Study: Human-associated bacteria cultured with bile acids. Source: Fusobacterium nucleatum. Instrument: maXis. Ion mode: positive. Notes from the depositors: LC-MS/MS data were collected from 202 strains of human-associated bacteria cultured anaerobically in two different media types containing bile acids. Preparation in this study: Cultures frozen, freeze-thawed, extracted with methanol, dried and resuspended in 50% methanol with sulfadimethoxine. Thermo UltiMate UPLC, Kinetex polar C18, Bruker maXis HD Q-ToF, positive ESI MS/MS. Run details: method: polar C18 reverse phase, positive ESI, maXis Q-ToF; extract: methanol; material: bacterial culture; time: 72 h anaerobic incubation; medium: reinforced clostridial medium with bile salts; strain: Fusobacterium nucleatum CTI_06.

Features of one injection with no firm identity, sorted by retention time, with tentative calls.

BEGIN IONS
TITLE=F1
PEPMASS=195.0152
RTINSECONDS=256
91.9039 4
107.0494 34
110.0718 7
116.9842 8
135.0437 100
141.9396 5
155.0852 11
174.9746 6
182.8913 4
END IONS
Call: Not annotated.

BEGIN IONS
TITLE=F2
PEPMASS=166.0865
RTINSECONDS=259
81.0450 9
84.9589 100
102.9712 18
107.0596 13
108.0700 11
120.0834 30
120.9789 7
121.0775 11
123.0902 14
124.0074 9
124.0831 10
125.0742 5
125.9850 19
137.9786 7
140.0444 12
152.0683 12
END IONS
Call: The ion is C9H12NO2+. This scan alone may not settle the call. Some main peaks are unassigned, so the spectrum may be mixed.

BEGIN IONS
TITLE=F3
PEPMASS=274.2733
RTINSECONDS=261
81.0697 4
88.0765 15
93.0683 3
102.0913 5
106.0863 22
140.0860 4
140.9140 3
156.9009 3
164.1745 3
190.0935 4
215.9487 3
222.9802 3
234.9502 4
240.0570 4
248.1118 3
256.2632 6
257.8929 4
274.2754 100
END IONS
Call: Likely formula C16H35NO2 ([M+H]+, ion C16H36NO2+).

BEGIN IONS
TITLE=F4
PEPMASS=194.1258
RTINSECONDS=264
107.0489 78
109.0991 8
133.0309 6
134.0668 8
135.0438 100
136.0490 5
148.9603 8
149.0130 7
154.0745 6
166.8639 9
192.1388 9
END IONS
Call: Best ion formula, uncertain: C12H17O2+. What was isolated is the M+1 isotope of that ion.

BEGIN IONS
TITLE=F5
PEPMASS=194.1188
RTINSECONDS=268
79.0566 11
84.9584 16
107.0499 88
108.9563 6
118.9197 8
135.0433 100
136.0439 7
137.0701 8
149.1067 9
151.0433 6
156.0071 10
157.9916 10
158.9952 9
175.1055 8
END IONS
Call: The ion is C11H16NO2+. This scan alone may not settle the call.
Peak assignments: 135.0433 C8H7O2+ (C3H9N lost) | 107.0499 C7H7O+ (C4H9NO lost)
Structure candidates, most likely first: 0.11 (4-carboxyphenyl)methyl-trimethylazanium, C[N+](C)(C)Cc1ccc(C(=O)O)cc1 as [M]+ | 0.03 2-phenyl-2-(trimethylazaniumyl)acetate, C[N+](C)(C)C(C(=O)[O-])c1ccccc1 as [M+H]+ | 0.03 C[N+](C)(C)CC(=O)c1ccc(O)cc1 as [M]+ (in silico) | 0.83 none of these

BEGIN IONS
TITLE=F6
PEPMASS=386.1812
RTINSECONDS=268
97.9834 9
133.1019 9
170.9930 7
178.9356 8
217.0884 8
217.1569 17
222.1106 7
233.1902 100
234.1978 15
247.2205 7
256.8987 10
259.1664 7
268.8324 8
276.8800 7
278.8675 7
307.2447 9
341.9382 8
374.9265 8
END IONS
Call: Best ion formula, uncertain: C18H28NO8+.
Peak assignments: 234.1978 C16H26O+• | 233.1902 C16H25O+ | 133.1019 C10H13+

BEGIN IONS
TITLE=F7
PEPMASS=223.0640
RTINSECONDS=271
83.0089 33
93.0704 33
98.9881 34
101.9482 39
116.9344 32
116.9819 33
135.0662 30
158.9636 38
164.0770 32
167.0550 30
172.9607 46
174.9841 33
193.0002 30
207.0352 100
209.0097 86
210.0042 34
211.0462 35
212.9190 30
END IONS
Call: Best ion formula, uncertain: C9H19S3+. This scan alone may not settle the call. Some main peaks are unassigned, so the spectrum may be mixed.

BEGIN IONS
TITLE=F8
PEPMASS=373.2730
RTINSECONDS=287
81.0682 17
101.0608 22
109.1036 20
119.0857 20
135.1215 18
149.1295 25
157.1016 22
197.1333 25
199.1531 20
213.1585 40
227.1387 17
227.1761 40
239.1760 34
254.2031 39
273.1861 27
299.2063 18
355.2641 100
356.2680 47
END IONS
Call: The ion is C24H37O3+.

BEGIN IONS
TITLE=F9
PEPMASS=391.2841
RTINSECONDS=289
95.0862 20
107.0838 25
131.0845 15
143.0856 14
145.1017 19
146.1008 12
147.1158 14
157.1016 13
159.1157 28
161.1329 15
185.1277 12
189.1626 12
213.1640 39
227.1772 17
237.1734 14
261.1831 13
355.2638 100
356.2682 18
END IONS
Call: The ion is C24H39O4+. Class: Steroids and steroid derivatives. This scan alone may not settle the call.
Peak assignments: 355.2638 C24H35O2+ (2 H2O lost) | 213.1640 C16H21+ | 161.1329 C12H17+ | 157.1016 C12H13+ | 147.1158 C11H15+ | 145.1017 C11H13+ | 143.0856 C11H11+ | 95.0862 C7H11+

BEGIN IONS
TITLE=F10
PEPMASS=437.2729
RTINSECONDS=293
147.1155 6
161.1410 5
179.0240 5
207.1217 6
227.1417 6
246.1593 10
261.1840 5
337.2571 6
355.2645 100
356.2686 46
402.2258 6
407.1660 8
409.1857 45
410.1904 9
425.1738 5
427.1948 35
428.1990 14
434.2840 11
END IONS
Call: Best ion formula, uncertain: C25H41O4S+. This scan alone may not settle the call.

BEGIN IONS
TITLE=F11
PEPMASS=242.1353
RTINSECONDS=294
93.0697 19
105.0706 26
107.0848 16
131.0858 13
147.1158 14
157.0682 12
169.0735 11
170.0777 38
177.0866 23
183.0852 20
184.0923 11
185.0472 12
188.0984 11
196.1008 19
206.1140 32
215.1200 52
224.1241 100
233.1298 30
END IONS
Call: Precursor loses H2O to 224.1241, 2 H2O to 206.1140.

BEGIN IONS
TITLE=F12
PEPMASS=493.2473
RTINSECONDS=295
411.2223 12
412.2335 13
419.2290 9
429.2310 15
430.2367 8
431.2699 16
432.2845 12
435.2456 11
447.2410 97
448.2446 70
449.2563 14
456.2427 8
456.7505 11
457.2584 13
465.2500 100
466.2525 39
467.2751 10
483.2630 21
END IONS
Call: Best ion formula, uncertain: C27H33N4O5+. This scan alone may not settle the call.
Peak assignments: 465.2500 C26H33N4O4+ (CO lost) | 449.2563 C26H33N4O3+ (CO2 lost) | 448.2446 C26H32N4O3+• | 447.2410 C26H31N4O3+ (CH2O2 lost) | 429.2310 C26H29N4O2+ (CH2O2 + H2O lost) | 412.2335 C24H32N2O4+•

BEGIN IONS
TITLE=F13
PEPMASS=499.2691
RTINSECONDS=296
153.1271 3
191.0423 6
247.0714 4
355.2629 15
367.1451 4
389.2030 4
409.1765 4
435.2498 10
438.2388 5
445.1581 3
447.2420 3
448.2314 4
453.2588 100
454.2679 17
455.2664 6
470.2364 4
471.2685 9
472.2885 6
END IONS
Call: Best ion formula, uncertain: C27H40NaO7+. This scan alone may not settle the call.
Peak assignments: 454.2679 C26H39NaO5+• | 453.2588 C26H38NaO5+ (CH2O2 lost) | 435.2498 C26H36NaO4+ (CH2O2 + H2O lost) | 355.2629 C24H35O2+

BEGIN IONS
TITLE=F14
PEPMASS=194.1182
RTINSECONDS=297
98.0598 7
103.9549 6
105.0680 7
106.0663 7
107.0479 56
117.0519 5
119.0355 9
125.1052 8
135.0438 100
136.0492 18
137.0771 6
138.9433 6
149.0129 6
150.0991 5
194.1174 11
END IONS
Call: The ion is C11H16NO2+. This scan alone may not settle the call.
Peak assignments: 194.1174 precursor | 135.0438 C8H7O2+ (C3H9N lost) | 98.0598 C5H8NO+ (C6H8O lost)

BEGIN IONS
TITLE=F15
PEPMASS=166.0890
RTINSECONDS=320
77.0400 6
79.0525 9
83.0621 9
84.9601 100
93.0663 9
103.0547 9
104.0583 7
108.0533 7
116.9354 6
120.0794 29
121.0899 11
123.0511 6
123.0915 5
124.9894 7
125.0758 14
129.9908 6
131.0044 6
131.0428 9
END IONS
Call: No confident match or formula.

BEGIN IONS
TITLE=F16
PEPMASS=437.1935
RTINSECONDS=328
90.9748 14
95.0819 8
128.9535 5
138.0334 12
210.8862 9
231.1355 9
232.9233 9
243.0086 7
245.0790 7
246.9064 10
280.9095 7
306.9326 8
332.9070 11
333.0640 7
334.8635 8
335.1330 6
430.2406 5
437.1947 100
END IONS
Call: Best ion formula, uncertain: C24H30NaO6+. This scan alone may not settle the call.

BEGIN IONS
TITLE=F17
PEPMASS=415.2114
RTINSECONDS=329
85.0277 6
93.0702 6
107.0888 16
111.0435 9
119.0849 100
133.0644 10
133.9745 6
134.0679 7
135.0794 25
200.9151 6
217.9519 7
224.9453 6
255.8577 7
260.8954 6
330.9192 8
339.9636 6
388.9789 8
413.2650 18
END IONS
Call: Likely formula C24H30O6 ([M+H]+, ion C24H31O6+). This scan alone may not settle the call.
Peak assignments: 135.0794 C9H11O+ | 133.0644 C9H9O+ | 119.0849 C9H11+ | 111.0435 C6H7O2+ | 93.0702 C7H9+ | 85.0277 C4H5O2+
Structure candidates for C24H32O7 [M+H-H2O]+, most likely first: 0.14 COCC(Cc1ccc(OC)c(OC)c1)C(COC)Cc1cc(OC)c2c(c1)OCO2 | 0.86 none of these

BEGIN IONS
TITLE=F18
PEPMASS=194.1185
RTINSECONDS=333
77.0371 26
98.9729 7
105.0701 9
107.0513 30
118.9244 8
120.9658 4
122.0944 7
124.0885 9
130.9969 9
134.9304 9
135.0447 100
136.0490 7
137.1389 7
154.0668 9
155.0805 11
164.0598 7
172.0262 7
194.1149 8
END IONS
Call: The ion is C11H16NO2+. This scan alone may not settle the call.
Peak assignments: 135.0447 C8H7O2+ (C3H9N lost) | 105.0701 C8H9+ (C3H7NO2 lost)

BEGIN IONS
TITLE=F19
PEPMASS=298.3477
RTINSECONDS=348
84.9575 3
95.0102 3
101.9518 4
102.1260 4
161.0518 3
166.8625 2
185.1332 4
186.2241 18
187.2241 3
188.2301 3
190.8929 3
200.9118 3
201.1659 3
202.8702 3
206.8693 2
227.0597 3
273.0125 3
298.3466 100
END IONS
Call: The ion is C20H44N+. This scan alone may not settle the call.

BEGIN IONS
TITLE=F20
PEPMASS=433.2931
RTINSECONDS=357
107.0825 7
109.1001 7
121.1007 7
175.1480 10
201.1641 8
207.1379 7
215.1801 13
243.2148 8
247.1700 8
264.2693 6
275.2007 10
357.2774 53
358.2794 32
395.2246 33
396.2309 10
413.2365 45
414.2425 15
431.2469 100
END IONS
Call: The ion is C24H42NaO5+. This ion alone may not settle the call. Some main peaks are unassigned, so the spectrum may be mixed.

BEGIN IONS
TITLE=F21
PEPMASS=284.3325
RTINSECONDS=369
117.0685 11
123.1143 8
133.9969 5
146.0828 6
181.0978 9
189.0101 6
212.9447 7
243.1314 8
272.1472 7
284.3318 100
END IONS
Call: Best ion formula, uncertain: C19H42N+. This scan alone may not settle the call.

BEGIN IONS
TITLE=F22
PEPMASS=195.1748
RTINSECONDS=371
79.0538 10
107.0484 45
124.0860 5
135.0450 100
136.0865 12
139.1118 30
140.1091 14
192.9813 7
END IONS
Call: Likely formula C13H22O ([M+H]+, ion C13H23O+). Some main peaks are unassigned, so the spectrum may be mixed.

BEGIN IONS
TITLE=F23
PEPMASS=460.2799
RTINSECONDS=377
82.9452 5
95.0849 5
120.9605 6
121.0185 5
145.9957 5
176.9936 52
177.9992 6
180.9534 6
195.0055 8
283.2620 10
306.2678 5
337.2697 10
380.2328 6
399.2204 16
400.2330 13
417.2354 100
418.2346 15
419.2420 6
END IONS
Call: Tentatively the lipid LPE O-16:1 (C21H44NO6P, [M+Na]+).
Peak assignments: 418.2346 C18H38NNaO6P+ (C3H6 lost) | 417.2354 C19H39NaO6P+ (C2H5N lost) | 337.2697 C19H38NaO3+ | 283.2620 C18H35O2+ | 95.0849 C7H11+

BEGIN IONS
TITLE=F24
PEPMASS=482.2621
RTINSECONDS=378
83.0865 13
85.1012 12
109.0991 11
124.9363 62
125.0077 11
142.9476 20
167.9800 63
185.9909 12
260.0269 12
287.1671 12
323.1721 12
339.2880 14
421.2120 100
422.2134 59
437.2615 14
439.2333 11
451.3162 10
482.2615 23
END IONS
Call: Small ions: 85.1012 C6H13+.

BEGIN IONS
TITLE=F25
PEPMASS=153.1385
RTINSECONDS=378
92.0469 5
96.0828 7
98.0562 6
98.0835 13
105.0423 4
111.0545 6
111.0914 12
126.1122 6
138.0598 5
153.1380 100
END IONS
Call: The ion is C9H17N2+.
